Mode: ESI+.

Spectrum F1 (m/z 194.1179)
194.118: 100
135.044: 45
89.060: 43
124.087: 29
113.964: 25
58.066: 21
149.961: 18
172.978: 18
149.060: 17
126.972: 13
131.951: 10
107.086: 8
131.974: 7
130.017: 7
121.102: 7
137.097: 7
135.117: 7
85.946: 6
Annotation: Tentative composition C11H16NO2+. RT = 6.4 min

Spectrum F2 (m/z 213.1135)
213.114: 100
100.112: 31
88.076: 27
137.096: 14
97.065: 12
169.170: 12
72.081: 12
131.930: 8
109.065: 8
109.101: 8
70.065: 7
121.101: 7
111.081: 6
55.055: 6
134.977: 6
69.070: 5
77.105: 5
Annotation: Small ions: 137.096 C9H13O+, 121.101 C9H13+, 111.081 C7H11O+, 109.101 C8H13+, 109.065 C7H9O+, 100.112 C6H14N+, 97.065 C6H9O+, 69.070 C5H9+, 55.055 C4H7+. RT = 6.5 min

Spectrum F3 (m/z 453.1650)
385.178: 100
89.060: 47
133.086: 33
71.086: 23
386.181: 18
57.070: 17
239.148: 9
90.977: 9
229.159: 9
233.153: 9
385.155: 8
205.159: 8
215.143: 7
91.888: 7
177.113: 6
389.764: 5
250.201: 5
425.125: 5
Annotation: Small ions: 133.086 C6H13O3+, 89.060 C4H9O2+, 71.086 C5H11+, 57.070 C4H9+. Often a marker: 133.086 (polyethylene glycol unit), 89.060 (polyethylene glycol unit); isomers are possible. RT = 6.5 min

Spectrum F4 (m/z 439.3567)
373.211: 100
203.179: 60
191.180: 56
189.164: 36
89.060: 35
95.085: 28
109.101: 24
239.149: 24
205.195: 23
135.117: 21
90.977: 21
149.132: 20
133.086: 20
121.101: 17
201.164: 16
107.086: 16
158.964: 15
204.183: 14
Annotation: The ion is C30H47O2+. Class: Prenol lipids. Confidence 1.00. RT = 6.5 min.
Fragment ions: 205.195 C15H25+; 203.179 C15H23+; 201.164 C15H21+; 191.180 C14H23+; 189.164 C14H21+; 149.132 C11H17+; 135.117 C10H15+; 121.101 C9H13+; 109.101 C8H13+; 107.086 C8H11+; 95.085 C7H11+

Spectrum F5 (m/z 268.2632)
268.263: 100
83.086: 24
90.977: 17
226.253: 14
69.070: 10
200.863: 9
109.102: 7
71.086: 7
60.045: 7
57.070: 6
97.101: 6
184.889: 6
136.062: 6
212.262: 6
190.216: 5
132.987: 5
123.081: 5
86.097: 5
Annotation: Tentative composition C17H34NO+. This scan alone may not settle the call. Confidence 0.78. RT = 6.5 min.
Fragment ions: 268.263 precursor; 226.253 C15H32N+ loss of C2H2O; 123.081 C8H11O+ loss of C9H23N; 109.102 C8H13+ loss of C9H21NO; 97.101 C7H13+ loss of C10H21NO; 86.097 C5H12N+ loss of C12H22O; 83.086 C6H11+ loss of C11H23NO; 71.086 C5H11+ loss of C12H23NO; 69.070 C5H9+ loss of C12H25NO; 60.045 C2H6NO+; 57.070 C4H9+
Chance of each structure for C17H33NO [M+H]+: N-[(E)-pentadec-2-enyl]acetamide, CCCCCCCCCCCCC=CCNC(C)=O 0.27; not listed 0.73

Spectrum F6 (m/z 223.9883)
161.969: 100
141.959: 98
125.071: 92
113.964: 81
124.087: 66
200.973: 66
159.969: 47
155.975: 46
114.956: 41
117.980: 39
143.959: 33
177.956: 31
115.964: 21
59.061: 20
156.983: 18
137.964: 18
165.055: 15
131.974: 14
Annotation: Likely inorganic or metal-containing ion. Confidence 0.80. RT = 6.5 min

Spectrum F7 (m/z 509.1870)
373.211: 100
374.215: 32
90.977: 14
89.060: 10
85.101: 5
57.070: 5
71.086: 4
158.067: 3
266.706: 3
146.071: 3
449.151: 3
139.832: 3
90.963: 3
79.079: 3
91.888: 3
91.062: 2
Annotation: Small ions: 89.060 C4H9O2+, 85.101 C6H13+, 57.070 C4H9+. RT = 6.5 min

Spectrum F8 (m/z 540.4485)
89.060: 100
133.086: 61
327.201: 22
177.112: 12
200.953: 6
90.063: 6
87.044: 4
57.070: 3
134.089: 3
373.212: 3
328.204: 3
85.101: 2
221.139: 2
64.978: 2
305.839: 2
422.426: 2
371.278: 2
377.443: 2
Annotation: Tentatively CCCCCCCCCCCCCCOCCOCCOCCOCCOCCOCCOCCO or a related isomer (C28H58O8, [M+NH4]+). Class: Organooxygen compounds. Confidence 0.59. RT = 6.6 min.
Fragment ions: 327.201 C14H31O8+
Chance of each structure for C28H58O8 [M+NH4]+: CCCCCCCCCCCCCCOCCOCCOCCOCCOCCOCCOCCO 0.59; not listed 0.41

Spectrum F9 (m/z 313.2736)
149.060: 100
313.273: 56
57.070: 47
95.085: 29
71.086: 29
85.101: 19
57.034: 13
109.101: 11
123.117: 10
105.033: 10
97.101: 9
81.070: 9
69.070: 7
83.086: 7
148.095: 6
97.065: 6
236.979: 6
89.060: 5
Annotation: The ion is C19H37O3+. Class: Glycerolipids. Confidence 1.00. RT = 6.6 min.
Fragment ions: 313.273 precursor; 123.117 C9H15+ loss of C10H22O3; 109.101 C8H13+; 97.101 C7H13+; 97.065 C6H9O+; 95.085 C7H11+; 85.101 C6H13+; 83.086 C6H11+; 81.070 C6H9+; 71.086 C5H11+; 69.070 C5H9+; 57.070 C4H9+; 57.034 C3H5O+

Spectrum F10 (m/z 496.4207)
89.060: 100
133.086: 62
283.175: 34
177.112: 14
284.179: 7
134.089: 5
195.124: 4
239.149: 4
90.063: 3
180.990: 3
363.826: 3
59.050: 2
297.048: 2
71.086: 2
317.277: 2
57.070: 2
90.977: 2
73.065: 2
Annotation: C26H58NO7+; most likely C26H54O7 as [M+NH4]+. No structure assigned. Class: Organooxygen compounds. Confidence 0.90. RT = 6.6 min.
Fragment ions: 283.175 C12H27O7+
Chance of each structure for C26H54O7 [M+NH4]+: 3,6,9,12,15,18-Hexaoxadotriacontan-1-ol, CCCCCCCCCCCCCCOCCOCCOCCOCCOCCOCCO 0.30; CCCCCCCCCCCCC(C)OCCOCCOCCOCCOCCOCCO (in silico) 0.07; not listed 0.63

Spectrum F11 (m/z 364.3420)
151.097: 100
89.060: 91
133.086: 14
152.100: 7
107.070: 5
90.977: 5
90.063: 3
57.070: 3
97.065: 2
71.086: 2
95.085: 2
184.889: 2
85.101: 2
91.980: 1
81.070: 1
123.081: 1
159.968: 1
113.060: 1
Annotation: Tentatively 2-[2-(2-tetradecoxyethoxy)ethoxy]ethanol, CCCCCCCCCCCCCCOCCOCCOCCO or a related isomer (C20H42O4, [M+NH4]+). Class: Organooxygen compounds. Confidence 0.52. RT = 6.6 min.
Fragment ions: 151.097 C6H15O4+; 107.070 C4H11O3+
Chance of each structure for C20H42O4 [M+NH4]+: 2-[2-(2-tetradecoxyethoxy)ethoxy]ethanol, CCCCCCCCCCCCCCOCCOCCOCCO 0.52; 2-[2-(2-tetradecan-2-yloxyethoxy)ethoxy]ethanol, CCCCCCCCCCCCC(C)OCCOCCOCCO 0.05; not listed 0.43

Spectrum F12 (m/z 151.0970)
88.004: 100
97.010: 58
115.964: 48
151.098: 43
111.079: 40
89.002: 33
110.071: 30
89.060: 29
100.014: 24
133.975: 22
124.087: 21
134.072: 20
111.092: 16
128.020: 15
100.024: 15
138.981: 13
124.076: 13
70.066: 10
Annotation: Tentative composition C6H15O4+. This scan alone may not settle the call. Much of the strong signal is not assigned to this ion. RT = 6.6 min

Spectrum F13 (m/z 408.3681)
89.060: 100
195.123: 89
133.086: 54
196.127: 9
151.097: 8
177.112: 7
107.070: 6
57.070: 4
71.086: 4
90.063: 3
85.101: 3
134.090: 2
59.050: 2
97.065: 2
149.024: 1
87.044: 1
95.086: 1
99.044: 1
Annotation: Tentatively 2-[2-[2-(2-tetradecoxyethoxy)ethoxy]ethoxy]ethanol, CCCCCCCCCCCCCCOCCOCCOCCOCCO or a related isomer (C22H46O5, [M+NH4]+). Class: Organooxygen compounds. Confidence 0.64. RT = 6.7 min.
Fragment ions: 195.123 C8H19O5+; 151.097 C6H15O4+; 107.070 C4H11O3+; 57.070 C4H9+
Chance of each structure for C22H46O5 [M+NH4]+: 2-[2-[2-(2-tetradecoxyethoxy)ethoxy]ethoxy]ethanol, CCCCCCCCCCCCCCOCCOCCOCCOCCO 0.64; not listed 0.36

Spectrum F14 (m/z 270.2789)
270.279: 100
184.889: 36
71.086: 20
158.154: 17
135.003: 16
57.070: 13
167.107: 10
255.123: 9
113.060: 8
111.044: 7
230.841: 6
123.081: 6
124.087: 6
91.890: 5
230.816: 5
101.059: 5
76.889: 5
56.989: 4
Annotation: The ion is C17H36NO+. This scan alone may not settle the call. RT = 6.7 min

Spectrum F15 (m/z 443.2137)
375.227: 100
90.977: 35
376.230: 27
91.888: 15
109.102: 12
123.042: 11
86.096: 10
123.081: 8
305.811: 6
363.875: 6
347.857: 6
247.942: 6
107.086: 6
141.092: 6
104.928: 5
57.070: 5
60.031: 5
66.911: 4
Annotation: Small ions: 123.081 C8H11O+, 109.102 C8H13+, 107.086 C8H11+, 86.096 C5H12N+, 57.070 C4H9+. RT = 6.7 min

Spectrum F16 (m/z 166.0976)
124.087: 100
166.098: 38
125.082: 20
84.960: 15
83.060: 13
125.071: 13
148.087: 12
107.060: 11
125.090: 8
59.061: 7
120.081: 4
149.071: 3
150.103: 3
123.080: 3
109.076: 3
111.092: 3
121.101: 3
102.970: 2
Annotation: C8H12N3O+; most likely C8H11N3O as [M+H]+. No structure assigned. Confidence 0.88. RT = 6.7 min.
Fragment ions: 166.098 precursor; 148.087 C8H10N3+ loss of H2O; 125.071 C6H9N2O+ loss of C2H3N; 124.087 C6H10N3+ loss of C2H2O; 107.060 C6H7N2+ loss of C2H5NO; 83.060 C4H7N2+ loss of C4H5NO; 59.061 C2H7N2+ loss of C6H5NO
Chance of each structure for C8H11N3O [M+H]+: N-(2,5-dimethylpyrimidin-4-yl)acetamide, CC(=O)Nc1nc(C)ncc1C (in silico) 0.09; CC(=O)Nc1cnc(C)nc1C (in silico) 0.04; CC(=O)Nc1nc(C)cnc1C (in silico) 0.04; not listed 0.83

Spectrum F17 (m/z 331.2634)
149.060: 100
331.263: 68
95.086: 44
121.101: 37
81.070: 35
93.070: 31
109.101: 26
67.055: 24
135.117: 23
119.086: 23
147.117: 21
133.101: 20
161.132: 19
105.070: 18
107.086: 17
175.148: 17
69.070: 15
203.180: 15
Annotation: A weak lead: FA 22:4;O, C22H36O3, [M+H-H2O]+. Confidence 0.80. RT = 6.7 min.
Fragment ions: 331.263 precursor; 203.180 C15H23+ loss of C7H12O2; 175.148 C13H19+ loss of C9H16O2; 161.132 C12H17+ loss of C10H18O2; 149.060 C9H9O2+ loss of C13H26; 147.117 C11H15+ loss of C11H20O2; 135.117 C10H15+ loss of C12H20O2; 133.101 C10H13+ loss of C12H22O2; 121.101 C9H13+; 119.086 C9H11+; 109.101 C8H13+; 107.086 C8H11+; 105.070 C8H9+; 95.086 C7H11+; 93.070 C7H9+; 81.070 C6H9+; 69.070 C5H9+; 67.055 C5H7+

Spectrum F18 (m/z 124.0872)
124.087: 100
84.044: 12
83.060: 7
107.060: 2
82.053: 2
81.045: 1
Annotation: The ion is C6H10N3+. RT = 6.7 min

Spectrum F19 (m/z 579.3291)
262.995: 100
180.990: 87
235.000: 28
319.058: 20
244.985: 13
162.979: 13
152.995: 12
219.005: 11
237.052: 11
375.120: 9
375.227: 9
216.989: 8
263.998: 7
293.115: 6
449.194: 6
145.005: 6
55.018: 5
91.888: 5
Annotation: C28H52O10P+; most likely C28H51O10P as [M+H]+. No structure assigned. Confidence 0.85. RT = 6.7 min.
Fragment ions: 449.194 C20H34O9P+ loss of C8H18O; 293.115 C12H22O6P+; 262.995 C8H8O8P+; 244.985 C8H6O7P+; 237.052 C8H14O6P+; 235.000 C7H8O7P+; 219.005 C7H8O6P+; 216.989 C7H6O6P+; 180.990 C4H6O6P+; 162.979 C4H4O5P+; 152.995 C3H6O5P+; 145.005 C5H6O3P+; 55.018 C3H3O+
Chance of each structure for C28H51O10P [M+H]+: CCCCOC(=O)CC(C(=O)OCCCC)P(=O)(OCCCC)C(CC(=O)OCCCC)C(=O)OCCCC (in silico) 0.18; not listed 0.82

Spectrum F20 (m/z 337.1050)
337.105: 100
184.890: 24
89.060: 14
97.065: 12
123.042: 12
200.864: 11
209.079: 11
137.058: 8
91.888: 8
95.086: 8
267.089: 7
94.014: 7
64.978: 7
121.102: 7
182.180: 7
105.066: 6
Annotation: Tentative composition C18H18NaO5+. This scan alone may not settle the call. RT = 6.8 min

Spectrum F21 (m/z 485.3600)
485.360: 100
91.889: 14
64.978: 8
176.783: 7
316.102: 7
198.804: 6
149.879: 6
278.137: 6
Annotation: The ion is C29H50NaO4+. This ion alone may not settle the call. RT = 6.8 min

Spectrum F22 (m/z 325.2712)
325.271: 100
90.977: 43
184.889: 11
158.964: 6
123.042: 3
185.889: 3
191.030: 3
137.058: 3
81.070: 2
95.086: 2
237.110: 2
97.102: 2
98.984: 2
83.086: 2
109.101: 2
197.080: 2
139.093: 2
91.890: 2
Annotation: The ion is C18H38NaO3+. This ion alone may not settle the call. RT = 6.8 min

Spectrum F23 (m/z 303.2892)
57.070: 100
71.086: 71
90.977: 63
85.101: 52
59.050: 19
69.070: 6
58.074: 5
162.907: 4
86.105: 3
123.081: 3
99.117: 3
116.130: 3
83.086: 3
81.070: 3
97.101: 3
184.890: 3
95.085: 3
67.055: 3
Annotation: Tentatively 1-(1-dodecoxypropan-2-yloxy)propan-2-ol, CCCCCCCCCCCCOCC(C)OCC(C)O or a related isomer (C18H38O3, [M+H]+). Class: Organooxygen compounds. Confidence 0.53. RT = 6.8 min.
Fragment ions: 85.101 C6H13+; 71.086 C5H11+; 69.070 C5H9+; 59.050 C3H7O+; 57.070 C4H9+
Chance of each structure for C18H38O3 [M+H]+: 1-(1-dodecoxypropan-2-yloxy)propan-2-ol, CCCCCCCCCCCCOCC(C)OCC(C)O 0.53; 2-(2-dodecoxypropoxy)propan-1-ol, CCCCCCCCCCCCOC(C)COC(C)CO 0.08; 2-(2-tetradecoxyethoxy)ethanol, CCCCCCCCCCCCCCOCCOCCO 0.03; not listed 0.36

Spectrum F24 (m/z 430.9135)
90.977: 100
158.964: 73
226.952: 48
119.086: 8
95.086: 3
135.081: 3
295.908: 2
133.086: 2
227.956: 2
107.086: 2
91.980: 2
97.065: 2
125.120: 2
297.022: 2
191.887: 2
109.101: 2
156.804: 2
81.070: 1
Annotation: Probably not a sample metabolite as such: salt cluster ion, C6H6O12Na7+. Confidence 0.84. RT = 6.8 min

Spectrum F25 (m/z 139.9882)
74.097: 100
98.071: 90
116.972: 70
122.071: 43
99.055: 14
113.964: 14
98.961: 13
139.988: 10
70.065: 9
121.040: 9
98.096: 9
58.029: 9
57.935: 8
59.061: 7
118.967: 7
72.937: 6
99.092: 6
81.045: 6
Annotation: No annotation. RT = 6.8 min

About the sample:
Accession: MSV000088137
